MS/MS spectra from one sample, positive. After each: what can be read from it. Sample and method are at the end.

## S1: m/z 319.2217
167.0665 | 0.044 <C7H12NaO3+>
179.0664 | 0.062 <C8H12NaO3+>
221.1495 | 1.000 <C12H22NaO2+ (C6H10O lost)>
249.1441 | 0.366 <C13H22NaO3+ (C5H10 lost)>
291.2273 | 0.043 <C17H32NaO2+ (CO lost)>
319.2220 | 0.277 <C18H32NaO3+ precursor>
Ion C18H32NaO3+, likely [M+Na]+ of C18H32O3; structure open. A better scan would help confirm this. Confidence 0.77. RT = 745 s

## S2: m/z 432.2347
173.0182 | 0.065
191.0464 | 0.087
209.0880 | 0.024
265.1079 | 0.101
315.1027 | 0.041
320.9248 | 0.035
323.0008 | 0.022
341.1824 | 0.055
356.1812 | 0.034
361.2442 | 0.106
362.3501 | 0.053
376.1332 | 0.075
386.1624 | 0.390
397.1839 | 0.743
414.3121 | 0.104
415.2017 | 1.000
Ion formula probably C24H34NO6+. A better scan would help confirm this. Some main peaks are unassigned, so the spectrum may be mixed. RT = 755 s

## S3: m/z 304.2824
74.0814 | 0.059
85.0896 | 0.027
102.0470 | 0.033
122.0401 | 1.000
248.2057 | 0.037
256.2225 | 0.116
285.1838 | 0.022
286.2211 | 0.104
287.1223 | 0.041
Ion formula C17H38NO3+; adduct and structure open. A better scan would help confirm this. Some main peaks are unassigned, so the spectrum may be mixed. RT = 768 s

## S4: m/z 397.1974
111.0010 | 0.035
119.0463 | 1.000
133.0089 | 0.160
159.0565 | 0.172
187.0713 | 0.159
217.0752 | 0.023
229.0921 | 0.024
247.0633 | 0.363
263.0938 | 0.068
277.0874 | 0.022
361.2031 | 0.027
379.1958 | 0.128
Ion formula probably C24H29O5+. A better scan would help confirm this. Some main peaks are unassigned, so the spectrum may be mixed. RT = 753 s

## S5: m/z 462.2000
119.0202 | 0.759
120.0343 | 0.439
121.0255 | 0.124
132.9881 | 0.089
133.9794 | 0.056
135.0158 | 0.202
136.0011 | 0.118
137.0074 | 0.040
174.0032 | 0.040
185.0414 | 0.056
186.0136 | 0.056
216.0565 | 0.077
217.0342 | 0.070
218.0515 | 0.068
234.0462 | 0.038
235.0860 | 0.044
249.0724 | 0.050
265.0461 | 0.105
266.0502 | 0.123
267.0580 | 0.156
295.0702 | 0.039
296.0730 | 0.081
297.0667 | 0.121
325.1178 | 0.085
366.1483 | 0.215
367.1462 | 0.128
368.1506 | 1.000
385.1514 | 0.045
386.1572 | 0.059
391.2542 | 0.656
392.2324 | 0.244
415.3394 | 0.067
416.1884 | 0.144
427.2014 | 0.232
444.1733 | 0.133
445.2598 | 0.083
Ion formula probably C26H28N3O5+. A better scan would help confirm this. RT = 774 s

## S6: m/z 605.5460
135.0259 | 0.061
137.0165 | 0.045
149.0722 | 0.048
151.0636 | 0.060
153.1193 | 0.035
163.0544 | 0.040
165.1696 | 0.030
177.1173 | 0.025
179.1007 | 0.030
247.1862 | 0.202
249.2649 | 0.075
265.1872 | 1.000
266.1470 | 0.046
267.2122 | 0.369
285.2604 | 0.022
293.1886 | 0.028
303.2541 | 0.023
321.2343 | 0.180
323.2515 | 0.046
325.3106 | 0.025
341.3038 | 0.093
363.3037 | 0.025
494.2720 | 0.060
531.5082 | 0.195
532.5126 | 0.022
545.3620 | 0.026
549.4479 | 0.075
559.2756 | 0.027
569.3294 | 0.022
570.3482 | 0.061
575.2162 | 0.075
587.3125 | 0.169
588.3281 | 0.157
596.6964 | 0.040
Ion formula probably C39H73O4+. RT = 738 s

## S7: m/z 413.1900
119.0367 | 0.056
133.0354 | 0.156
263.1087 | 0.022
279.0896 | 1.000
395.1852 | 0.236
Ion formula probably C22H30NaO6+. A better scan would help confirm this. Some main peaks are unassigned, so the spectrum may be mixed. RT = 750 s

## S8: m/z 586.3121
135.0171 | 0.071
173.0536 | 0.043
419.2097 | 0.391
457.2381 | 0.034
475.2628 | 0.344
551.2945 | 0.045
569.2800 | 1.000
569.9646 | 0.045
Ion formula C36H44NO6+; adduct and structure open. A better scan would help confirm this. RT = 758 s

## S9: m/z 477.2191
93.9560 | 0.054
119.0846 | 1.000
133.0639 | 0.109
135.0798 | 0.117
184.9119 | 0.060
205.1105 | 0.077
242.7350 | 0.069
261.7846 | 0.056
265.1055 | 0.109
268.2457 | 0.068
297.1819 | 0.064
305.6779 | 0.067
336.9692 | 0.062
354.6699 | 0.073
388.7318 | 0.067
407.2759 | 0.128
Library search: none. Candidate ion formulas, none certain: C24H33N2O8+ (score 0.20, explains 44%). Fragments with one fitting formula: 135.0798 C9H11O+, 119.0846 C9H11+. RT = 746 s

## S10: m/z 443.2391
119.0483 | 0.231 <C8H7O+>
145.0767 | 0.021
147.0802 | 1.000 <C10H11O+>
161.0407 | 0.048
177.0665 | 0.048
249.1711 | 0.031
291.1690 | 0.032
293.1689 | 0.021
323.1288 | 0.062
359.1931 | 0.058
369.1792 | 0.029
383.1887 | 0.027
387.2101 | 0.079
396.2599 | 0.026
397.2206 | 0.031
399.2349 | 0.057
407.2473 | 0.027
415.1628 | 0.026
425.2408 | 0.131
426.2364 | 0.029
Ion formula probably C26H35O6+. Confidence 0.81. RT = 739 s

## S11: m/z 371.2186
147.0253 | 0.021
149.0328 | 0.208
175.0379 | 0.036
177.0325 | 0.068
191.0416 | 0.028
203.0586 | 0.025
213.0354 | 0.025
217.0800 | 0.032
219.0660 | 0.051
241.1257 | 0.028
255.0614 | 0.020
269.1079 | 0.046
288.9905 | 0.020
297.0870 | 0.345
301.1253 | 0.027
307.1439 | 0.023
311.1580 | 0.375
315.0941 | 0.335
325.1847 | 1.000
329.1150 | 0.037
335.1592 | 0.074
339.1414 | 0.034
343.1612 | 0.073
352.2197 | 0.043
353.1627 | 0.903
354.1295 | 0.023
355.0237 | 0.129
Ion formula probably C23H31O4+. A better scan would help confirm this. Some main peaks are unassigned, so the spectrum may be mixed. RT = 759 s

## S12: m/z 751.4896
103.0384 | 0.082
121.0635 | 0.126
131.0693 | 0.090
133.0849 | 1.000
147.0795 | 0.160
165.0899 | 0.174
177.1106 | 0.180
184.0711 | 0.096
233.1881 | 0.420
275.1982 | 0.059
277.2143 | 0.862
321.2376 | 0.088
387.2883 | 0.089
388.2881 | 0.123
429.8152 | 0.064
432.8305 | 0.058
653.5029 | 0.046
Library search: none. No confident formula. Fragments with one fitting formula: 133.0849 C6H13O3+, 131.0693 C6H11O3+, 103.0384 C4H7O3+. Often a marker: 133.0849 (polyethylene glycol unit); isomers are possible. RT = 780 s

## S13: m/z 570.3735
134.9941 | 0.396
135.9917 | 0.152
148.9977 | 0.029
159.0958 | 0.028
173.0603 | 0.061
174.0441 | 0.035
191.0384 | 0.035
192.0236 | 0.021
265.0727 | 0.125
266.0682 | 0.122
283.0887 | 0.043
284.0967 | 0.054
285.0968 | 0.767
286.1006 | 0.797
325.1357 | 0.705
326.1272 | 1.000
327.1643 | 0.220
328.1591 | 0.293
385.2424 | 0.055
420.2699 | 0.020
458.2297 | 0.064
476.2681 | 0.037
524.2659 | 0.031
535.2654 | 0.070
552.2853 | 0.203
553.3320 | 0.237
Ion formula probably C34H52NO6+. Another ion of the same compound would help confirm this. Some main peaks are unassigned, so the spectrum may be mixed. RT = 762 s

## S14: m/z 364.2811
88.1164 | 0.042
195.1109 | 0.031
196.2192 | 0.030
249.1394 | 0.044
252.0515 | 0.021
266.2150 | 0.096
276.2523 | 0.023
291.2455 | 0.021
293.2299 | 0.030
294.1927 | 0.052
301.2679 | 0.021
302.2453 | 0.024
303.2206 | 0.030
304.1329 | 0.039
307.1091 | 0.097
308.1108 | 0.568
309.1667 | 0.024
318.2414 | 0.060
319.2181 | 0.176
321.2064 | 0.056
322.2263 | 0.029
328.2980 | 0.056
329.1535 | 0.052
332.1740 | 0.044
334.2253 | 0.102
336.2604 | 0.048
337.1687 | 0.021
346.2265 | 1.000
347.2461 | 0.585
Ion formula probably C22H38NO3+. Some main peaks are unassigned, so the spectrum may be mixed. RT = 763 s

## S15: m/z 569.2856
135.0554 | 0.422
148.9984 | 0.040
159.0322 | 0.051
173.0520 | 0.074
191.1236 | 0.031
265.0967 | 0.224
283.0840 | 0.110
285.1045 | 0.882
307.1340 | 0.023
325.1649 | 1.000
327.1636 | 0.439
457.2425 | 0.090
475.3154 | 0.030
Ion formula probably C36H41O6+. A better scan would help confirm this. Some main peaks are unassigned, so the spectrum may be mixed. RT = 768 s

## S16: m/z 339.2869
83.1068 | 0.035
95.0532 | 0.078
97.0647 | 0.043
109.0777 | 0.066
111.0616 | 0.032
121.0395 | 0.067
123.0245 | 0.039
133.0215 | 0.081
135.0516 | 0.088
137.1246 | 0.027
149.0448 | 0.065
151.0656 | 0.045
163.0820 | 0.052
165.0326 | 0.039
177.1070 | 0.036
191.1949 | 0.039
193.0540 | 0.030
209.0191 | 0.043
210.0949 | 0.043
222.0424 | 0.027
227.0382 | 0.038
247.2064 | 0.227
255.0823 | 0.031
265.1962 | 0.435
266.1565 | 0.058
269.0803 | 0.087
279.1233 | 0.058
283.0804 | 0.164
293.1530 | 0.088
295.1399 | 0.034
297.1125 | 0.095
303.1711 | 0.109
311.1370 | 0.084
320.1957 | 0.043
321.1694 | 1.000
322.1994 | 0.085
Ion formula C21H39O3+; adduct and structure open. A better scan would help confirm this. Some main peaks are unassigned, so the spectrum may be mixed. RT = 742 s

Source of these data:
Organism or sample type: Homo sapiens
Mass spectrometer: LTQ Orbitrap Velos
Preparation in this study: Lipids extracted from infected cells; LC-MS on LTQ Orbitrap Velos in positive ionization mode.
Treatment: mock infection
Dose: MOI 5
Time: 0 h post-infection
Material: cells
Method: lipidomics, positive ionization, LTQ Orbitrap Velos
Strain: 2B4
Study: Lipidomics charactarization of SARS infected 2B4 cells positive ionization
